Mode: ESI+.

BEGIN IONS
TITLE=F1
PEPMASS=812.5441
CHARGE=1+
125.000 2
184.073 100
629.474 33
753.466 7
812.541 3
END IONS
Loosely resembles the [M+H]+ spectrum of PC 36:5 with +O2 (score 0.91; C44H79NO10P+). RT = 25.2 min

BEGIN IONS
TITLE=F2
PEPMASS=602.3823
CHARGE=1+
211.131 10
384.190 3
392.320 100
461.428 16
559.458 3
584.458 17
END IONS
Best ion formula, uncertain: C31H57NO8P+. This scan alone may not settle the call. Confidence 0.86. RT = 25.6 min

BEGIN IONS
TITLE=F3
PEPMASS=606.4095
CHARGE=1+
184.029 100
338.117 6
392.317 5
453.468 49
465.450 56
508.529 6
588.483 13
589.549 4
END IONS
Best ion formula, uncertain: C31H61NO8P+. This scan alone may not settle the call. Confidence 0.67. RT = 25.7 min.
Peak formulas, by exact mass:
- 184.029 C8H9O3P+•
- 392.317 C24H42NO3+
- 453.468 C30H61O2+

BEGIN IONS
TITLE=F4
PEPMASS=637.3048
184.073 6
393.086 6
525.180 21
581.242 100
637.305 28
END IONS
[M+H]+ of C33H50O8P2; best candidate, uncertain: CC(C)(C)c1ccc(OP2(=O)OCC3(CO2)COP(=O)(Oc2ccc(C(C)(C)C)cc2C(C)(C)C)OC3)c(C(C)(C)C)c1. This scan alone may not settle the call. Confidence 0.56. RT = 26.0 min.
Ranked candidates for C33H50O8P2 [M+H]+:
- CC(C)(C)c1ccc(OP2(=O)OCC3(CO2)COP(=O)(Oc2ccc(C(C)(C)C)cc2C(C)(C)C)OC3)c(C(C)(C)C)c1: 56%
- not listed: 44%
Peak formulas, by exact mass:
- 393.086 C15H23O8P2+
- 525.180 C25H35O8P2+
- 581.242 C29H43O8P2+ (loss of C4H8)
- 637.305 C33H51O8P2+ precursor

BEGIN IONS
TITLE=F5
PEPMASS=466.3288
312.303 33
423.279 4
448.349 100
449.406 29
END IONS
Composition C23H49NO6P+; not identified further. This scan alone may not settle the call. Much of the strong signal is not assigned to this ion. RT = 26.1 min

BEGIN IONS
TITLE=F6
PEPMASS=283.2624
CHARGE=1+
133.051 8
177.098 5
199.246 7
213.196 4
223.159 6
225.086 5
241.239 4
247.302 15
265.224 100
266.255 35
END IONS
Best ion formula, uncertain: C18H35O2+. Much of the strong signal is not assigned to this ion. RT = 26.5 min

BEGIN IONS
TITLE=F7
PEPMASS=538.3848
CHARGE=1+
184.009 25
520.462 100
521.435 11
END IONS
Composition C27H57NO7P+; not identified further. This scan alone may not settle the call. Much of the strong signal is not assigned to this ion. RT = 26.6 min

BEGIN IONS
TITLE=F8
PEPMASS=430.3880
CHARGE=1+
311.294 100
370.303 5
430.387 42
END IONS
Best ion formula, uncertain: C25H52NO4+. Confidence 0.88. RT = 26.7 min.
Peak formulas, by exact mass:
- 311.294 C20H39O2+
- 430.387 C25H52NO4+ precursor

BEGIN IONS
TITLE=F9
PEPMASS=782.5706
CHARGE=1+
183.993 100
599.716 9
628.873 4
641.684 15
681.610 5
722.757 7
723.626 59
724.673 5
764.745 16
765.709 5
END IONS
Best ion formula, uncertain: C44H81NO8P+. This scan alone may not settle the call. RT = 27.2 min

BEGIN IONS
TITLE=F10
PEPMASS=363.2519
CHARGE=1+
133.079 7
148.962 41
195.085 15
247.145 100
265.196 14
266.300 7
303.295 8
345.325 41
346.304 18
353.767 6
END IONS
Composition C22H35O4+; not identified further. This scan alone may not settle the call. Much of the strong signal is not assigned to this ion. RT = 27.3 min

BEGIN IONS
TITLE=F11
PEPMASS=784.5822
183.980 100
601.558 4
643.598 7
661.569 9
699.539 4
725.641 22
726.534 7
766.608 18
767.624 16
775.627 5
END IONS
Tentatively the lipid PC 36:3 (C44H82NO8P, [M+H]+). Confidence 0.58. RT = 27.3 min.
Peak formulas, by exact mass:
- 643.598 C43H79O3+
- 661.569 C42H78O3P+

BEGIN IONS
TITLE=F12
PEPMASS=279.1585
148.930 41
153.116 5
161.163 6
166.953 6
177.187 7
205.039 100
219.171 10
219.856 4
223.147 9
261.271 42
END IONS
Composition C16H23O4+; not identified further. This scan alone may not settle the call. Much of the strong signal is not assigned to this ion. RT = 27.5 min

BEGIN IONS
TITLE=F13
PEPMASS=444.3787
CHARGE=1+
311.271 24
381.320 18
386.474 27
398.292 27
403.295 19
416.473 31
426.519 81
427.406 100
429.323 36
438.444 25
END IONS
Unknown. RT = 27.6 min

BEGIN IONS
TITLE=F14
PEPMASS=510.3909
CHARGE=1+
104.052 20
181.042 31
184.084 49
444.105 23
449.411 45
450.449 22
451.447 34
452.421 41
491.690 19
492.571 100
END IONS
Composition C26H57NO6P+; not identified further. This scan alone may not settle the call. Much of the strong signal is not assigned to this ion. RT = 27.6 min

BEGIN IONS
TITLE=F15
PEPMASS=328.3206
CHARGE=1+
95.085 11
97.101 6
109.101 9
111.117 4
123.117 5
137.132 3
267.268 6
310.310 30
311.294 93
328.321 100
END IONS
[M+H]+ of C20H41NO2; probably NAE 18:0, CCCCCCCCCCCCCCCCCC(=O)NCCO or a near isomer. Class: Organonitrogen compounds. Confidence 0.70. RT = 27.8 min.
Ranked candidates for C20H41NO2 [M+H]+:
- NAE 18:0, CCCCCCCCCCCCCCCCCC(=O)NCCO: 70%
- not listed: 30%
Peak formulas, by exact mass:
- 95.085 C7H11+
- 97.101 C7H13+
- 109.101 C8H13+
- 111.117 C8H15+
- 123.117 C9H15+
- 267.268 C18H35O+ (loss of C2H7NO)
- 310.310 C20H40NO+ (loss of H2O)
- 311.294 C20H39O2+ (loss of NH3)
- 328.321 C20H42NO2+ precursor

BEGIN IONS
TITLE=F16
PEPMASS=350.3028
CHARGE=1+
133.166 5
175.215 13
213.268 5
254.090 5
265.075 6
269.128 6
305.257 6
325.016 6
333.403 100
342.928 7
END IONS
Best ion formula, uncertain: C20H41NNaO2+. This ion alone may not settle the call. Much of the strong signal is not assigned to this ion. RT = 27.9 min

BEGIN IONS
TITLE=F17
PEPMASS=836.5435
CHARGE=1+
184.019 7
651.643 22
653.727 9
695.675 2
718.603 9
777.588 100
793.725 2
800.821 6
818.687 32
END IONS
Composition C46H79NO10P+; not identified further. This scan alone may not settle the call. Much of the strong signal is not assigned to this ion. RT = 28.0 min

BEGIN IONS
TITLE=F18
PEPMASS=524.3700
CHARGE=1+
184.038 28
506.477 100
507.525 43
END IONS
Best ion formula, uncertain: C26H55NO7P+. Much of the strong signal is not assigned to this ion. RT = 28.1 min

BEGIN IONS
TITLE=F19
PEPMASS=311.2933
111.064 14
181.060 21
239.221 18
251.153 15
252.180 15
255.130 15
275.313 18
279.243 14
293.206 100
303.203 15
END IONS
Best ion formula, uncertain: C20H39O2+. Much of the strong signal is not assigned to this ion. RT = 28.4 min

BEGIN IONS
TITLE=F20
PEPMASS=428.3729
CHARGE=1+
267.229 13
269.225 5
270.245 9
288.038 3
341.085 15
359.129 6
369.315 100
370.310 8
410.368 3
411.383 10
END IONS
Best ion formula, uncertain: C25H50NO4+. Much of the strong signal is not assigned to this ion. RT = 28.5 min

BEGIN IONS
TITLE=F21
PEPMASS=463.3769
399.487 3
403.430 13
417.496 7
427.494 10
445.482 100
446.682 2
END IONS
Composition C29H51O4+; not identified further. This scan alone may not settle the call. Much of the strong signal is not assigned to this ion. RT = 28.5 min

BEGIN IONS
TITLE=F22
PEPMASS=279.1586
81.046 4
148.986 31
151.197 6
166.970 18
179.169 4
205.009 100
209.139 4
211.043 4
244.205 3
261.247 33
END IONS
Composition C16H23O4+; not identified further. This scan alone may not settle the call. Much of the strong signal is not assigned to this ion. RT = 29.0 min

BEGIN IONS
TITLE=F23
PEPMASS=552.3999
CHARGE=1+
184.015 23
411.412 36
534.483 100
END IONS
Composition C28H59NO7P+; not identified further. This scan alone may not settle the call. Much of the strong signal is not assigned to this ion. RT = 29.5 min

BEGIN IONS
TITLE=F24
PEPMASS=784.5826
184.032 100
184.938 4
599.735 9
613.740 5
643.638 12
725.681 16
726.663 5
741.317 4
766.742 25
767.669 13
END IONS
Best ion formula, uncertain: C44H83NO8P+. RT = 29.6 min

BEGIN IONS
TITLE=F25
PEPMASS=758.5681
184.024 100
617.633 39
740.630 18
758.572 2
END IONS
Tentatively the lipid PC 34:2 (C42H80NO8P, [M+H]+). Confidence 0.57. RT = 29.8 min.
Peak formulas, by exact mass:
- 184.024 C7H6NO5+
- 758.572 C42H81NO8P+ precursor

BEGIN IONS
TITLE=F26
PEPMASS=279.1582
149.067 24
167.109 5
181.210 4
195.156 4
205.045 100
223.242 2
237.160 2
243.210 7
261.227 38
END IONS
Composition C16H23O4+; not identified further. This scan alone may not settle the call. Much of the strong signal is not assigned to this ion. RT = 30.1 min

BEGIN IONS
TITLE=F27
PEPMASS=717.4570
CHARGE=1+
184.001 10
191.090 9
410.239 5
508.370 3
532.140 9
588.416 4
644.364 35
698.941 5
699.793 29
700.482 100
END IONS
Best ion formula, uncertain: C42H61N4O6+. This scan alone may not settle the call. Much of the strong signal is not assigned to this ion. RT = 30.2 min

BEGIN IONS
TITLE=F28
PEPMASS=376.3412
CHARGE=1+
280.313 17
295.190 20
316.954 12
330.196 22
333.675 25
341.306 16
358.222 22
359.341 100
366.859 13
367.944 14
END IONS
Best ion formula, uncertain: C21H46NO4+. Much of the strong signal is not assigned to this ion. RT = 30.3 min

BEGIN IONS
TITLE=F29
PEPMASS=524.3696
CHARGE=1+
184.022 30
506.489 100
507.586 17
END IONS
Composition C26H55NO7P+; not identified further. This scan alone may not settle the call. Much of the strong signal is not assigned to this ion. RT = 30.3 min

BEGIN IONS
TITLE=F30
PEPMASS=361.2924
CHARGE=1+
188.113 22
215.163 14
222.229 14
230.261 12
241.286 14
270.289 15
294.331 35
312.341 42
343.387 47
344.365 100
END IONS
No annotation. RT = 30.6 min

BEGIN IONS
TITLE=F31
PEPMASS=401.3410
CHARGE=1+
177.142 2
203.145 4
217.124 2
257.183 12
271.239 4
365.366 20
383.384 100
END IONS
Composition C27H45O2+; not identified further. This scan alone may not settle the call. Much of the strong signal is not assigned to this ion. RT = 30.7 min

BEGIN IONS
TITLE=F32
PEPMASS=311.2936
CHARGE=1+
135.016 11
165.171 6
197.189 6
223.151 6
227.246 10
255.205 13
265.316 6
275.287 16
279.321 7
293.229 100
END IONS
Best ion formula, uncertain: C20H39O2+. Much of the strong signal is not assigned to this ion. RT = 30.8 min

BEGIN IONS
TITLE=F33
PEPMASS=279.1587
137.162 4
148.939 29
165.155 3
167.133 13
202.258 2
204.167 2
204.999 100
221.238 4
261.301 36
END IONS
Best ion formula, uncertain: C16H23O4+. This scan alone may not settle the call. Much of the strong signal is not assigned to this ion. RT = 31.1 min

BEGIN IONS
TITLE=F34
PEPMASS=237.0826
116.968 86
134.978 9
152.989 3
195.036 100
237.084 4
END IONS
Reads as calcium adduct ion (CaC8H21O3S+). Confidence 0.93. RT = 31.2 min

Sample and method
Organism: Papio anubis
Acquired on: LTQ Orbitrap Velos (Thermo Scientific)
Material: fetal cardiac tissue
Study: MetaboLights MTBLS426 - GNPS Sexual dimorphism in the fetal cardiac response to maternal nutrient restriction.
